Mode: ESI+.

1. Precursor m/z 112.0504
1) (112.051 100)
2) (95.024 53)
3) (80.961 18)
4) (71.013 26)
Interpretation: Ion C4H6N3O+, likely [M+H]+ of C4H5N3O; structure open. Observed at 1700 s. Energy setting: 53.
Chance of each structure for C4H5N3O [M+H]+: Cytosine, N=c1ccnc(O)[nH]1 27%; none of these 73%
Peaks: m/z 112.051 C4H6N3O+ (precursor); m/z 95.024 C4H3N2O+ (loss of NH3)

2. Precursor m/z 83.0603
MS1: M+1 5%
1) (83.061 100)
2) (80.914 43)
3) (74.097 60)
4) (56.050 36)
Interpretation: Best ion formula, uncertain: C4H7N2+. Observed at 1702 s. Energy setting: 53.

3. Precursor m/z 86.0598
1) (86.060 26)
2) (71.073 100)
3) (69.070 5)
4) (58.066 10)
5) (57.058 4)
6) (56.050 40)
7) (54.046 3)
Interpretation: Ion C4H8NO+, likely [M+H]+ of C4H7NO; structure open. The spectrum may be mixed. Observed at 1703 s. Energy setting: 53.

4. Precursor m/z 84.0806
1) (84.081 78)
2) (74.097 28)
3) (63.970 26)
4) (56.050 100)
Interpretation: Ion C5H10N+, likely [M+H]+ of C5H9N; structure open. The spectrum may be mixed. Observed at 1705 s. Energy setting: 53.
Chance of each structure for C5H9N [M+H]+: Pentanenitrile, CCCCC#N 33%; 2-Methylbutyronitrile, CCC(C)C#N 6%; 1-methyl-1-azaspiro[2.2]pentane, CN1CC12CC2 3%; none of these 58%
Peaks: m/z 84.081 C5H10N+ (precursor); m/z 56.050 C3H6N+ (loss of C2H4)

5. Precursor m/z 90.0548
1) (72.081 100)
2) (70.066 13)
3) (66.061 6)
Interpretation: Ion formula C3H8NO2+; adduct and structure open. Much of the strong signal is not assigned to this ion. Observed at 1706 s. Energy setting: 53.

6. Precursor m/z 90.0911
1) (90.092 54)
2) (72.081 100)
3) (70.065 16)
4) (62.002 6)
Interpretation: Ion C4H12NO+, likely [M+H]+ of C4H11NO; structure open. The spectrum may be mixed. Observed at 1706 s. Energy setting: 53.
Chance of each structure for C4H11NO [M+H]+: Dimethylethanolamine, CN(C)CCO 41%; 2-(ethylamino)ethanol, CCNCCO 10%; propan-2-yloxymethanamine, CC(C)OCN 3%; none of these 46%
Peaks: m/z 90.092 C4H12NO+ (precursor); m/z 72.081 C4H10N+ (loss of H2O)

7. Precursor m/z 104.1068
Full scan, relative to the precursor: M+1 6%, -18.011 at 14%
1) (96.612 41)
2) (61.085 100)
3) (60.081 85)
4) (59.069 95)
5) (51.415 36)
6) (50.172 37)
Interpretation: Ion formula C5H14NO+; adduct and structure open. Much of the strong signal is not assigned to this ion. Observed at 1706 s. Energy setting: 53.

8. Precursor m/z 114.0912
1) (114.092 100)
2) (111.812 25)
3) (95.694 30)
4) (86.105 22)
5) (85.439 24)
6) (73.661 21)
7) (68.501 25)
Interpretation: Best ion formula, uncertain: C6H12NO+. This scan alone may not settle the call. The spectrum may be mixed. Observed at 1706 s. Energy setting: 53.

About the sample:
Species: Rattus norvegicus
Instrument: Thermo Q Exactive Orbitrap
Study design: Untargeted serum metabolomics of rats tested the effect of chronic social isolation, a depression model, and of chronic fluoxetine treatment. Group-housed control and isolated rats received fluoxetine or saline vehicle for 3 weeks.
This injection: health: control (group housed); material: serum; treatment: fluoxetine; time: 3 weeks treatment; dose: 15 mg/kg/day
Data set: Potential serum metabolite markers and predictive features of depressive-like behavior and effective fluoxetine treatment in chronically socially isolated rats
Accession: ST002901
